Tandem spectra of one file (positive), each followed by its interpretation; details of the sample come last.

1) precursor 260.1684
119.072(2)
133.051(2)
146.059(7) = C9H8NO+
147.068(7)
155.069(3)
158.060(1)
159.063(3)
160.037(2) = C9H6NO2+
162.052(3)
172.077(5) = C11H10NO+ (loss of C5H12O)
175.064(41)
176.074(6)
179.976(2)
186.057(6)
188.069(17) = C11H10NO2+ (loss of C5H12)
189.073(6)
202.080(2)
233.810(2)
240.139(2)
242.159(1)
258.152(5)
260.167(100) = C16H22NO2+ (precursor)
-> C16H22NO2+; most likely C16H21NO2 as [M+H]+. No structure assigned. (p = 0.74). Eluted at 266 s.
Ranked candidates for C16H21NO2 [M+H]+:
2-heptyl-3-hydroxy-4(1H)-Quinolone, CCCCCCCc1nc2ccccc2c(O)c1O 0.24
something else 0.76

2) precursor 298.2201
93.035(2)
97.099(2)
130.061(3)
144.039(2)
145.053(5)
158.060(3) = C10H8NO+
159.070(44)
160.071(10)
162.190(2)
172.076(31) = C11H10NO+
173.083(10)
174.086(2)
176.072(2)
183.075(2)
184.076(6) = C12H10NO+
185.086(3)
186.089(4) = C12H12NO+
189.093(2)
196.073(3)
198.092(6) = C13H12NO+
199.113(2) = C14H15O+ (loss of C6H13N)
200.110(5)
210.088(6)
211.100(1)
212.099(2)
225.117(3)
226.121(2) = C15H16NO+ (loss of C5H12)
228.143(2)
240.130(3)
242.149(2)
256.164(1)
295.937(2)
296.203(13)
298.218(100) = C20H28NO+ (precursor)
-> [M+H]+ of C20H27NO; a weak lead is CCCCCCCCC=CCc1cc(=O)c2ccccc2[nH]1 or something close to it. Likely class: Quinolines and derivatives. (p = 0.50). Eluted at 266 s.
Ranked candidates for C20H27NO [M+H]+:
CCCCCCCCC=CCc1cc(=O)c2ccccc2[nH]1 0.50
2-[(E)-dec-1-enyl]-1-methylquinolin-4-one, CCCCCCCCC=Cc1cc(=O)c2ccccc2n1C 0.06
2-octyl-1-prop-1-enylquinolin-4-one, CC=Cn1c(CCCCCCCC)cc(=O)c2ccccc21 0.04
something else 0.40

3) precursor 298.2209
129.066(1)
132.096(1)
145.060(2)
158.059(1)
159.069(48)
160.075(7)
161.075(3)
172.076(40) = C11H10NO+
173.083(9)
174.085(2)
176.068(3)
183.074(2)
184.073(5) = C12H10NO+
185.086(4)
186.093(2) = C12H12NO+
196.081(2)
197.097(2)
198.094(3)
199.100(3)
200.116(2)
202.152(2)
210.091(3)
224.107(3)
226.115(3)
268.259(2)
273.315(2)
296.199(12)
298.218(100) = C20H28NO+ (precursor)
-> [M+H]+ of C20H27NO; a weak lead is CCCCCCCCC=CCc1cc(=O)c2ccccc2[nH]1 or something close to it. Likely class: Quinolines and derivatives. (p = 0.51). Eluted at 268 s.
Ranked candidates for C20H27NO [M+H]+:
CCCCCCCCC=CCc1cc(=O)c2ccccc2[nH]1 0.51
2-[(E)-dec-1-enyl]-1-methylquinolin-4-one, CCCCCCCCC=Cc1cc(=O)c2ccccc2n1C 0.06
2-octyl-1-prop-1-enylquinolin-4-one, CC=Cn1c(CCCCCCCC)cc(=O)c2ccccc21 0.04
something else 0.39

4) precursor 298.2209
145.059(4)
158.064(6)
159.069(93)
160.075(18) = C10H10NO+
162.057(7)
172.076(100) = C11H10NO+
173.081(20)
174.087(6)
182.102(4)
183.066(14)
184.080(5)
185.082(8)
186.092(12) = C12H12NO+
194.940(3)
196.074(5)
198.089(6) = C13H12NO+
199.097(5)
202.089(4)
210.093(6)
211.102(3)
217.063(3)
224.114(4)
225.119(5)
226.127(4)
296.201(29)
-> [M+H]+ of C20H27NO; a weak lead is CCCCCCCCC=CCc1cc(=O)c2ccccc2[nH]1 or something close to it. Likely class: Quinolines and derivatives. (p = 0.50). Eluted at 270 s.
Ranked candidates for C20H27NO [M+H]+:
CCCCCCCCC=CCc1cc(=O)c2ccccc2[nH]1 0.50
2-[(E)-dec-1-enyl]-1-methylquinolin-4-one, CCCCCCCCC=Cc1cc(=O)c2ccccc2n1C 0.06
2-octyl-1-prop-1-enylquinolin-4-one, CC=Cn1c(CCCCCCCC)cc(=O)c2ccccc21 0.04
something else 0.40

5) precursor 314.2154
90.980(6)
91.053(9) = C7H7+
129.073(11)
145.051(7)
158.057(15)
159.068(22)
160.077(6) = C10H10NO+
162.055(24) = C9H8NO2+
165.953(6)
171.075(5)
172.075(47) = C11H10NO+
173.087(12)
174.083(6)
175.058(11)
176.067(4)
177.046(8)
183.076(6)
184.079(11)
185.081(17)
186.086(6)
188.072(15) = C11H10NO2+
196.085(5)
197.091(5)
199.082(6)
202.089(8) = C12H12NO2+
210.086(12)
212.105(5) = C14H14NO+
214.120(6) = C14H16NO+
216.106(6)
227.094(5)
272.199(18) = C18H26NO+ (loss of C2H2O)
296.203(8) = C20H26NO+ (loss of H2O)
314.212(100) = C20H28NO2+ (precursor)
-> Tentative composition C20H28NO2+. A better scan would help confirm this. (p = 0.83). Eluted at 270 s.
Ranked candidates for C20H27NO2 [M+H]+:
1-hydroxy-2-[(Z)-undec-4-enyl]quinolin-4-one, CCCCCCC=CCCCc1cc(=O)c2ccccc2n1O 0.11
2-((Z)-undec-4'-enyl)-4-hydroxyquinoline N-oxide, CCCCCCC=CCCCc1cc(O)c2ccccc2[n+]1[O-] 0.06
something else 0.83

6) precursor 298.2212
145.046(4)
158.062(3)
159.068(41)
160.073(7)
162.055(2)
168.077(2)
172.076(49) = C11H10NO+
173.083(15)
183.067(5)
184.078(10)
185.082(4)
186.092(5) = C12H12NO+
198.092(8) = C13H12NO+
199.092(2)
200.107(2) = C13H14NO+ (loss of C7H14)
210.092(2)
211.106(2)
296.202(11)
298.219(100) = C20H28NO+ (precursor)
-> [M+H]+ of C20H27NO; a weak lead is CCCCCCCCC=CCc1cc(=O)c2ccccc2[nH]1 or something close to it. (p = 0.51). Eluted at 272 s.
Ranked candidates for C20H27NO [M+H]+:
CCCCCCCCC=CCc1cc(=O)c2ccccc2[nH]1 0.51
2-[(E)-dec-1-enyl]-1-methylquinolin-4-one, CCCCCCCCC=Cc1cc(=O)c2ccccc2n1C 0.06
2-octyl-1-prop-1-enylquinolin-4-one, CC=Cn1c(CCCCCCCC)cc(=O)c2ccccc21 0.04
something else 0.39

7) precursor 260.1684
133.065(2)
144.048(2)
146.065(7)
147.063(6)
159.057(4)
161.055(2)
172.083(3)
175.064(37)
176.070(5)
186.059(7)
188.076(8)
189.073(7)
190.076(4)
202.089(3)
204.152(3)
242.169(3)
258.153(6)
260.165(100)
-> Reads as calcium adduct ion (CaC15H26N+). A better scan would help confirm this. (p = 0.69). Eluted at 272 s.

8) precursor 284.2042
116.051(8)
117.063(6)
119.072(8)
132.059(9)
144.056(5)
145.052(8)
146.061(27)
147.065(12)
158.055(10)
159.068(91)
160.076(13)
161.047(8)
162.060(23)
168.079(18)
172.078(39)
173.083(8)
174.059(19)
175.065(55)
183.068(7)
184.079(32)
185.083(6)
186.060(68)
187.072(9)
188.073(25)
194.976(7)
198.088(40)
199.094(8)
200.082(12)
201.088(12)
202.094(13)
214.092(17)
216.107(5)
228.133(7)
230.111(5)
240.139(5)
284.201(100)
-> Tentative composition C19H26NO+. A better scan would help confirm this. Much of the strong signal is not assigned to this ion. Eluted at 272 s.

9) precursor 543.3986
184.788(5)
186.099(5)
241.148(7)
258.198(6)
270.191(26)
271.186(15)
272.202(100) = C18H26NO+
273.200(8)
274.206(6)
288.197(10) = C18H26NO2+
289.201(10)
476.385(9) = C33H50NO+ (loss of C3HNO)
-> Tentative composition C36H51N2O2+. (p = 0.82). Eluted at 273 s.

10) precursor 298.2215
158.061(3) = C10H8NO+
159.068(32)
160.073(5)
161.077(1)
172.076(46) = C11H10NO+
173.083(9)
183.070(2)
184.075(2) = C12H10NO+
185.082(2)
186.094(3)
198.089(3)
199.098(2)
200.105(1)
210.091(2)
212.110(2)
224.113(2)
296.205(11)
298.218(100) = C20H28NO+ (precursor)
-> [M+H]+ of C20H27NO; a weak lead is CCCCCCCCC=CCc1cc(=O)c2ccccc2[nH]1 or something close to it. Likely class: Quinolines and derivatives. (p = 0.51). Eluted at 274 s.
Ranked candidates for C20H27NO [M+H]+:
CCCCCCCCC=CCc1cc(=O)c2ccccc2[nH]1 0.51
2-[(E)-dec-1-enyl]-1-methylquinolin-4-one, CCCCCCCCC=Cc1cc(=O)c2ccccc2n1C 0.06
2-octyl-1-prop-1-enylquinolin-4-one, CC=Cn1c(CCCCCCCC)cc(=O)c2ccccc21 0.04
something else 0.39

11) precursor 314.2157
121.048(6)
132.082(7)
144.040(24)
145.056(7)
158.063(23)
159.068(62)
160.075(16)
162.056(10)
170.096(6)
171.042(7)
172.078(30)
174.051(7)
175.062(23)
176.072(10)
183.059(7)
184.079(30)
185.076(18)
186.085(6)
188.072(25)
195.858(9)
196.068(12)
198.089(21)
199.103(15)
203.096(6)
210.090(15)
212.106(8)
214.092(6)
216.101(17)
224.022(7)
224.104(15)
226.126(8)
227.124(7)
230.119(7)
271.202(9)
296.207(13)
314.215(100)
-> Tentative composition C20H28NO2+. A better scan would help confirm this. Eluted at 274 s.

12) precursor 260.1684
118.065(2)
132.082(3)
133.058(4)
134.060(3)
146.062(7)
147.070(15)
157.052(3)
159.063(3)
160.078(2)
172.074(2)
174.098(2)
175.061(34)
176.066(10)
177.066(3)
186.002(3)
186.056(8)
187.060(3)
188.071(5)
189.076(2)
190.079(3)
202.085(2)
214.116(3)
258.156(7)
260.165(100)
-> Reads as calcium adduct ion (CaC15H26N+). A better scan would help confirm this. (p = 0.65). Eluted at 274 s.

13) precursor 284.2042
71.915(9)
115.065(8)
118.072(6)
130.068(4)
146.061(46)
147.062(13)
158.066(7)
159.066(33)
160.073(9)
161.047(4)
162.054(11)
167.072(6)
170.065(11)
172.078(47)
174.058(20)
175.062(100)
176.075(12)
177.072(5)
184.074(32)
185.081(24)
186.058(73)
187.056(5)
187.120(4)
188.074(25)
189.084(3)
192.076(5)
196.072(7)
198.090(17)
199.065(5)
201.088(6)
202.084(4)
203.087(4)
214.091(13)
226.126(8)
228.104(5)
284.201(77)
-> Reads as calcium adduct ion (CaC13H30N3O+). (p = 0.91). Eluted at 274 s.

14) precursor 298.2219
145.053(2)
146.060(2)
158.061(3) = C10H8NO+
159.068(39)
160.071(6)
172.076(47) = C11H10NO+
173.082(11)
174.083(2)
184.075(4) = C12H10NO+
185.083(3)
186.091(2) = C12H12NO+
198.092(4) = C13H12NO+
210.094(2)
212.106(1)
224.105(2)
296.199(6)
298.219(100) = C20H28NO+ (precursor)
-> [M+H]+ of C20H27NO; a weak lead is CCCCCCCCC=CCc1cc(=O)c2ccccc2[nH]1 or something close to it. Likely class: Quinolines and derivatives. (p = 0.52). Eluted at 276 s.
Ranked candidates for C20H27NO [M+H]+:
CCCCCCCCC=CCc1cc(=O)c2ccccc2[nH]1 0.52
2-[(E)-dec-1-enyl]-1-methylquinolin-4-one, CCCCCCCCC=Cc1cc(=O)c2ccccc2n1C 0.06
2-octyl-1-prop-1-enylquinolin-4-one, CC=Cn1c(CCCCCCCC)cc(=O)c2ccccc21 0.04
something else 0.38

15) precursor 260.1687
120.033(3)
130.067(4)
146.059(11) = C9H8NO+
147.067(5)
162.051(3)
175.063(33)
176.069(5)
186.064(4)
187.076(3) = C12H11O2+ (loss of C4H11N)
188.074(9)
189.080(3)
258.145(5)
260.165(100) = C16H22NO2+ (precursor)
-> Tentatively 2-heptyl-3-hydroxy-4(1H)-Quinolone, CCCCCCCc1nc2ccccc2c(O)c1O (C16H21NO2, [M+H]+). (p = 0.54). Eluted at 276 s.
Ranked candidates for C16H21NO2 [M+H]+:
2-heptyl-3-hydroxy-4(1H)-Quinolone, CCCCCCCc1nc2ccccc2c(O)c1O 0.54
something else 0.46

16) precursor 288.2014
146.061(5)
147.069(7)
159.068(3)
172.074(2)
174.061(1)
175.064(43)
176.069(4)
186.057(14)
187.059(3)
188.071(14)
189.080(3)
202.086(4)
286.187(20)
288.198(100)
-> Reads as magnesium adduct ion (MgC14H29N2ONa+). (p = 0.58). Eluted at 280 s.

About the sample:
Organism or sample type: Pseudomonas aeruginosa
Mass spectrometer: microTOF LC
Study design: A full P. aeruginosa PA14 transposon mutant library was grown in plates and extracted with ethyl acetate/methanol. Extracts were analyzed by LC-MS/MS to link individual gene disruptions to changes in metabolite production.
Strain: PA14
Genotype: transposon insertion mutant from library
Extract: ethyl acetate/methanol
Study: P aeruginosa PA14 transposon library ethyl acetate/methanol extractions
